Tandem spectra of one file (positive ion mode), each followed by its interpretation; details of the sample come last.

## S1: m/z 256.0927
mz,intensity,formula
84.0802,1,
126.0543,1,C6H8NO2+
171.1120,1,
196.0710,17,C8H10N3O3+ (loss of C2H4O2)
210.0868,13,C9H12N3O3+ (loss of CH2O2)
238.0822,1,
238.1080,1,
256.0925,100,C10H14N3O5+ (precursor)
Assignment: Tentative composition C10H14N3O5+. Estimated probability 0.71. Retention time: 50 s.

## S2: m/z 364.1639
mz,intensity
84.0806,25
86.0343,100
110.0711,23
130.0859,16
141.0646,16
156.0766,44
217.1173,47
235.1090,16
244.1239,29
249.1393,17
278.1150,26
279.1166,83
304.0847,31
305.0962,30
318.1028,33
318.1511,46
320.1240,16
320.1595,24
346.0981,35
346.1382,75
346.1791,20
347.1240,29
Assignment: By mass alone: 156.0766 C6H10N3O2+, 130.0859 C6H12NO2+, 110.0711 C5H8N3+, 84.0806 C5H10N+. Often a marker: 110.0711 (histidine immonium), 84.0806 (lysine or pipecolate immonium); isomers are possible. Retention time: 106 s.

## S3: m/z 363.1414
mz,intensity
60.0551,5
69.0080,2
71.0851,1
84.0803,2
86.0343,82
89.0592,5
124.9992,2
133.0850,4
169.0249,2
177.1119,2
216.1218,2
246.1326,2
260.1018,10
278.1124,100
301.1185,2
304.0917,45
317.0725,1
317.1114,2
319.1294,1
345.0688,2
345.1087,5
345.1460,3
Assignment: The ion is C12H28O10P+. A better scan would help confirm this. Retention time: 112 s.

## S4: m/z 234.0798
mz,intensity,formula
70.0647,6,C4H8N+
88.0752,67,C4H10NO+
101.0591,9,C5H9O2+
102.0545,14,C4H8NO2+
106.0857,16,C4H12NO2+
129.0542,10,C6H9O3+
144.0647,18,C6H10NO3+ (loss of C3H6OS)
145.0311,8,C6H9O2S+ (loss of C3H7NO2)
149.1062,9,
152.0575,9,
161.0705,11,
173.1166,30,
174.0578,100,C7H12NO2S+ (loss of C2H4O2)
188.0711,32,
188.1057,13,
202.1060,7,C9H16NO4+ (loss of S)
206.0444,8,
206.0784,15,
206.1160,13,
216.0285,46,
216.0656,33,
216.0978,20,
Assignment: Tentative composition C9H16NO4S+. A better scan would help confirm this. Estimated probability 0.79. Retention time: 124 s.

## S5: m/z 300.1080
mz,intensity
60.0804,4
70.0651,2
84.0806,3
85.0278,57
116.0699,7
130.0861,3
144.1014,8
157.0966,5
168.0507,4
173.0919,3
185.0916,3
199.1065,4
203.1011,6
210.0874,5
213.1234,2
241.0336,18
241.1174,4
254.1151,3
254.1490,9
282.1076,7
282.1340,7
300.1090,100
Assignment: Neutral losses: C3H9N to 241.0336. Ranked ion formulas (unconfirmed): C13H18NO7+ 0.63. Under C13H18NO7+: fragment formulas: 241.0336 C10H9O7+, 144.1014 C7H14NO2+, 130.0861 C6H12NO2+, 116.0699 C5H10NO2+, 85.0278 C4H5O2+, 84.0806 C5H10N+, 70.0651 C4H8N+, 60.0804 C3H10N+. Retention time: 54 s.

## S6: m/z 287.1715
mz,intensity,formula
86.0595,1,
87.0436,3,
102.0543,3,
116.0700,9,C5H10NO2+
129.0651,3,
130.0857,2,
144.1009,1,
158.0918,100,C6H12N3O2+
159.1120,2,
227.1401,1,
241.1542,2,
269.1509,2,
Assignment: The ion is C12H23N4O4+. A better scan would help confirm this. Estimated probability 0.95. Retention time: 113 s.

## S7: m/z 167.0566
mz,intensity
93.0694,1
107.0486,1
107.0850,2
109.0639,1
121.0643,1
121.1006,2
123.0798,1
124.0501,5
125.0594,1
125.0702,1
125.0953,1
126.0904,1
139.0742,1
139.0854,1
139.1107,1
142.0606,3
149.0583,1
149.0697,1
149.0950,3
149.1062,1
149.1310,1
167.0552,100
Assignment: Ion C6H7N4O2+, likely [M+H]+ of C6H6N4O2; structure open. Retention time: 62 s.

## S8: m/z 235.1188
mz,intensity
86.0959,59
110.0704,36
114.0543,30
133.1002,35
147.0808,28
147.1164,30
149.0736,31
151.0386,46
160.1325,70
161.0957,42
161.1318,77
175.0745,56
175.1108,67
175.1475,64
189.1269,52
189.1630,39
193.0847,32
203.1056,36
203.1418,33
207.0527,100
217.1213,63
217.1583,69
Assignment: By mass alone: 161.1318 C12H17+, 160.1325 C8H18NO2+, 114.0543 C5H8NO2+, 86.0959 C5H12N+. Often a marker: 86.0959 (leucine or isoleucine immonium); isomers are possible. Retention time: 50 s.

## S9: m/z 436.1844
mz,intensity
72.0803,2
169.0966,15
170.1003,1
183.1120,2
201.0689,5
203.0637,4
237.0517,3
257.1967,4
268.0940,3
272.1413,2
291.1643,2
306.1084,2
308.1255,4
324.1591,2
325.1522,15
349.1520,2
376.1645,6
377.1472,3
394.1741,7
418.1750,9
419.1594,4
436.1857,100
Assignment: By mass alone: 169.0966 C8H13N2O2+, 72.0803 C4H10N+. Retention time: 64 s.

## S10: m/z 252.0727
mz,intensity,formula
88.0748,1,
136.0610,12,C5H6N5+
152.0697,1,
162.0766,14,C7H8N5+ (loss of C2H2O4)
188.0558,5,C8H6N5O+ (loss of CH2O2 + H2O)
192.0507,11,C7H6N5O2+ (loss of C2H4O2)
206.0662,15,C8H8N5O2+ (loss of CH2O2)
216.0501,1,
234.0608,16,C9H8N5O3+ (loss of H2O)
252.0712,100,C9H10N5O4+ (precursor)
Assignment: [M+H]+ of C9H9N5O4; best candidate, uncertain: 2-(9H-purin-6-ylamino)butanedioic acid, O=C(O)CC(Nc1ncnc2[nH]cnc12)C(=O)O. Estimated probability 0.69. Retention time: 50 s.
Candidates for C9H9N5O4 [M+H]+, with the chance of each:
2-(9H-purin-6-ylamino)butanedioic acid, O=C(O)CC(Nc1ncnc2[nH]cnc12)C(=O)O, p=0.69
something else, p=0.31

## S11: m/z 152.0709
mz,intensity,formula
110.0594,39,C6H8NO+ (loss of C2H2O)
124.0752,1,
134.0594,8,C8H8NO+ (loss of H2O)
134.0956,1,
152.0705,100,C8H10NO2+ (precursor)
Assignment: [M+H]+ of C8H9NO2, probably Acetaminophen, CC(=O)Nc1ccc(O)cc1. Estimated probability 0.88. Retention time: 86 s.
Candidates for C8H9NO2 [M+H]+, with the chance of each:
Acetaminophen, CC(=O)Nc1ccc(O)cc1, p=0.88
something else, p=0.12

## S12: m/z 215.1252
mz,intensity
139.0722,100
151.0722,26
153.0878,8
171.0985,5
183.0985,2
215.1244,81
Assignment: Tentatively 2-N,4-N-bis(methoxymethyl)-1,3,5-triazine-2,4,6-triamine, COCNc1nc(N)nc(NCOC)n1 or a related isomer (C7H14N6O2, [M+H]+). Estimated probability 0.51. Retention time: 76 s.
Candidates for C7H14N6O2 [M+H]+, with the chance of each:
2-N,2-N-bis(methoxymethyl)-1,3,5-triazine-2,4,6-triamine, COCN(COC)c1nc(N)nc(N)n1, p=0.30
2-N,4-N-bis(methoxymethyl)-1,3,5-triazine-2,4,6-triamine, COCNc1nc(N)nc(NCOC)n1, p=0.30
something else, p=0.40

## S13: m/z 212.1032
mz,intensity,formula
101.0596,1,C5H9O2+
112.0390,1,C5H6NO2+
126.0910,2,C7H12NO+ (loss of C2H2N2O2)
149.0592,1,
152.0696,1,C8H10NO2+ (loss of CH4N2O)
152.1060,1,
153.0539,1,C8H9O3+ (loss of CH5N3)
166.0491,1,C8H8NO3+ (loss of CH6N2)
166.0967,14,C8H12N3O+ (loss of CH2O2)
166.1211,1,
180.0643,1,
180.0767,1,
180.1000,1,
184.1083,1,C8H14N3O2+ (loss of CO)
194.0449,1,
194.0800,1,
194.0932,4,
194.1160,2,
195.0636,1,
197.0505,1,
212.1028,100,C9H14N3O3+ (precursor)
Assignment: Ion C9H14N3O3+, likely [M+H]+ of C9H13N3O3; structure open. Estimated probability 0.85. Retention time: 59 s.

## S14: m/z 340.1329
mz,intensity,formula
101.0591,3,
102.1273,28,C6H16N+
107.0486,5,C7H7O+
117.0540,3,
122.0592,3,
143.0632,3,
160.0422,7,C6H10NO2S+
164.0702,5,C9H10NO2+
174.0574,3,
189.0687,100,C7H13N2O2S+
191.0808,7,C10H11N2O2+
229.0638,12,C9H13N2O3S+
277.0991,9,C14H17N2O2S+ (loss of CH5NO2)
280.1746,5,
294.1805,4,
295.1095,8,C14H19N2O3S+ (loss of CH3NO)
304.1149,4,
305.0950,11,C15H17N2O3S+ (loss of H2O + NH3)
322.0909,3,
322.1302,9,
322.1688,4,
323.1049,75,C15H19N2O4S+ (loss of NH3)
Assignment: [M+H]+ of C15H21N3O4S, probably CC1(C)SC(CNC(=O)C(N)c2ccc(O)cc2)NC1C(=O)O. Estimated probability 0.70. Retention time: 122 s.
Candidates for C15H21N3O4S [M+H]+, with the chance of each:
CC1(C)SC(CNC(=O)C(N)c2ccc(O)cc2)NC1C(=O)O, p=0.70
something else, p=0.30

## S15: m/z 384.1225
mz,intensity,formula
107.0487,6,C7H7O+
113.0340,3,
141.0291,3,
160.0422,42,C6H10NO2S+
163.0863,3,
174.0578,4,
180.0647,4,C9H10NO3+
183.0583,9,C8H11N2OS+
189.0687,100,
191.0810,11,C10H11N2O2+
208.0597,5,C10H10NO4+
229.0634,10,C9H13N2O3S+
235.0707,7,C11H11N2O4+
243.1123,4,
273.0535,4,
277.0998,13,C14H17N2O2S+
295.1103,8,C14H19N2O3S+ (loss of C2H3NO3)
305.0946,11,C15H17N2O3S+ (loss of CH5NO3)
321.0894,4,C15H17N2O4S+ (loss of CH5NO2)
323.1049,57,C15H19N2O4S+ (loss of CH3NO2)
349.0845,7,C16H17N2O5S+ (loss of H2O + NH3)
367.0944,3,
Assignment: Tentatively amoxicilloic acid, CC1(C)SC(C(NC(=O)C(N)c2ccc(O)cc2)C(=O)O)NC1C(=O)O or a related isomer (C16H21N3O6S, [M+H]+). Estimated probability 0.52. Retention time: 76 s.
Candidates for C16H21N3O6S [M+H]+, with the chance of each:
amoxicilloic acid, CC1(C)SC(C(NC(=O)C(N)c2ccc(O)cc2)C(=O)O)NC1C(=O)O, p=0.52
CC(C)(S)C(N=CC(NC(=O)C(N)c1ccc(O)cc1)C(=O)O)C(=O)O, p=0.05
something else, p=0.43

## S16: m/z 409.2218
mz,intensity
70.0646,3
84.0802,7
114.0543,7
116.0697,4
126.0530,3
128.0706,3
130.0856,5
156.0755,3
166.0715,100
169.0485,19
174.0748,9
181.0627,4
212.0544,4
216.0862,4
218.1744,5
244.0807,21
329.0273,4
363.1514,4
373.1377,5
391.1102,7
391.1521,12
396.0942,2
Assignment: By mass alone: 166.0715 C6H8N5O+, 114.0543 C5H8NO2+, 84.0802 C5H10N+. Retention time: 106 s.

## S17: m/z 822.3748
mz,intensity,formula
126.0546,6,C6H8NO2+
128.0701,12,C6H10NO2+
138.0545,12,C7H8NO2+
144.0651,6,C6H10NO3+
147.0760,4,C5H11N2O3+
168.0649,6,C8H10NO3+
173.0916,100,C7H13N2O3+
186.0752,5,C8H12NO4+
239.1020,30,C11H15N2O4+
244.1284,10,C10H18N3O4+
284.1234,13,C12H18N3O5+
301.1384,15,C13H21N2O6+
302.1339,91,C12H20N3O6+
328.1497,11,
329.1330,8,C14H21N2O7+
333.1761,26,C13H25N4O6+
373.1708,24,C15H25N4O7+
427.1821,4,
445.1913,15,
462.2183,7,C18H32N5O9+
498.2180,6,C21H32N5O9+
516.2283,26,
Assignment: Tentative composition C33H56N7O17+. Estimated probability 0.69. Retention time: 78 s.

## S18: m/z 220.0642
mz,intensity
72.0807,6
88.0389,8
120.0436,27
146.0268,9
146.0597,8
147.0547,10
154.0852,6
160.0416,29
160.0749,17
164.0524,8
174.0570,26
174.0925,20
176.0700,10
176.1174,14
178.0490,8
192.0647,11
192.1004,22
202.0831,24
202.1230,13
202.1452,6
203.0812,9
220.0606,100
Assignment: Tentative composition C8H14NO4S+. The call may need more than this one scan. Retention time: 66 s.

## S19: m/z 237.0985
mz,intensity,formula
57.0333,1,
73.0644,4,C4H9O+
83.0487,2,
101.0592,98,C5H9O2+
115.0750,3,
137.0454,100,C5H5N4O+
219.1377,1,
237.0978,34,C10H13N4O3+ (precursor)
Assignment: [M+H]+ of C10H12N4O3, probably Didanosine, O=c1nc[nH]c2c1ncn2C1CCC(CO)O1. Estimated probability 0.71. Retention time: 71 s.
Candidates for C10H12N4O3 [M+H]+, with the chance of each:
Didanosine, O=c1nc[nH]c2c1ncn2C1CCC(CO)O1, p=0.71
CC1OC(n2ncc3c(=O)[nH]cnc32)CC1O, p=0.05
O=c1[nH]ncc2c1ncn2C1CCC(CO)O1, p=0.03
something else, p=0.21

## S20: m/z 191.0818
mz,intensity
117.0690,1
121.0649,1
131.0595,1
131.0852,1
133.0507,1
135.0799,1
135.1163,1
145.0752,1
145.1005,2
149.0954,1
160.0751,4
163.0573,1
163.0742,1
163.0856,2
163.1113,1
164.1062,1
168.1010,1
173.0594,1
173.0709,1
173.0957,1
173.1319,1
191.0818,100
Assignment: Tentative composition C10H11N2O2+. Retention time: 110 s.

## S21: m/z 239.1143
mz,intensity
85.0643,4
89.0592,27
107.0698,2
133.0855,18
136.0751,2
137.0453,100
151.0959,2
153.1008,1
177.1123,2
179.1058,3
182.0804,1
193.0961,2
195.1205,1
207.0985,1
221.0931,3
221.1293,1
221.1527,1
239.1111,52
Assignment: Ranked ion formulas (unconfirmed): C10H15N4O3+ 0.79. The first would be C10H14N4O3 as [M+H]+. Under C10H15N4O3+: assigned ions: 137.0453 C5H5N4O+, 133.0855 C6H13O3+, 89.0592 C4H9O2+, 85.0643 C5H9O+. Retention time: 63 s.

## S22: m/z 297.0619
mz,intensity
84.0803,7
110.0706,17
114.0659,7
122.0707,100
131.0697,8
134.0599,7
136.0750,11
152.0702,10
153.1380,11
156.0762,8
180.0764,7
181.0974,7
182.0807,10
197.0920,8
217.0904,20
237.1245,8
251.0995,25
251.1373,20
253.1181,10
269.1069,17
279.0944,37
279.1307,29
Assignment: By mass alone: 152.0702 C8H10NO2+, 136.0750 C8H10NO+, 131.0697 C6H11O3+, 114.0659 C4H8N3O+, 84.0803 C5H10N+. Retention time: 68 s.

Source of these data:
Source given for the study: environmental samples
Acquired on: LTQ Orbitrap Elite
Latitude and longitude as deposited: 32.55 N, 117.08 W
Extract: PPL solid-phase extraction
Method: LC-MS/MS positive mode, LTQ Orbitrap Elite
Setting: river water (Tijuana River)
Material: seawater or river water
Site: Tijuana River
Project: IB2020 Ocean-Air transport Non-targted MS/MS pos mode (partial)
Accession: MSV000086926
